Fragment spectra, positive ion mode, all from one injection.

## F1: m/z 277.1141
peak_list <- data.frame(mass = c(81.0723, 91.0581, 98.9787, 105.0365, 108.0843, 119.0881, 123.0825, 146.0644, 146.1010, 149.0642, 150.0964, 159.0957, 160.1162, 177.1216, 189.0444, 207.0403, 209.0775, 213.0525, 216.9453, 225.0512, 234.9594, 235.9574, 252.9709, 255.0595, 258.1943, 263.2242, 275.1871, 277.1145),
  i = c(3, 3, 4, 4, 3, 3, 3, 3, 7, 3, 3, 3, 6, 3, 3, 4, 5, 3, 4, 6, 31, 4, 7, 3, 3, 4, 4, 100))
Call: Fragments with one fitting formula: 123.0825 C8H11O+. tR 3.9 min.

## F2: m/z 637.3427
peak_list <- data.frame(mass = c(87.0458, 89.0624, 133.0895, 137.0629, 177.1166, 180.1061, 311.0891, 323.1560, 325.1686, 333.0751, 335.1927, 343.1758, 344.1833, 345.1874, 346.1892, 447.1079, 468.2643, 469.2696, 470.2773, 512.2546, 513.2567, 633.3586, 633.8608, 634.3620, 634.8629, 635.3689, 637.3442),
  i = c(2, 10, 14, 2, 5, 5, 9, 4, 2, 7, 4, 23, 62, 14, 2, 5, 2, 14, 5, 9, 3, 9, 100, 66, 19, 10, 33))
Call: Best ion formula, uncertain: C34H50N2NaO8+. This ion alone may not settle the call. Much of the strong signal is not assigned to this ion. tR 3.8 min.

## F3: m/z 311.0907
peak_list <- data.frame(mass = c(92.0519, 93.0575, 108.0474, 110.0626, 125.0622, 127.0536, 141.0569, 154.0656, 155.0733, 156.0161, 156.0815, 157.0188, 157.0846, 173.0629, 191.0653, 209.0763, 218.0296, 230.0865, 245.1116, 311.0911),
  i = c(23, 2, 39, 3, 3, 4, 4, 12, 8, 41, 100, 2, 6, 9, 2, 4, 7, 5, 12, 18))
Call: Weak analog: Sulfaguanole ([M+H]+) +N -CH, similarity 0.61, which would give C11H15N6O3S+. tR 3.9 min.

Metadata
Sample origin: Homo sapiens
Acquired on: impact
Material: Stool
Method: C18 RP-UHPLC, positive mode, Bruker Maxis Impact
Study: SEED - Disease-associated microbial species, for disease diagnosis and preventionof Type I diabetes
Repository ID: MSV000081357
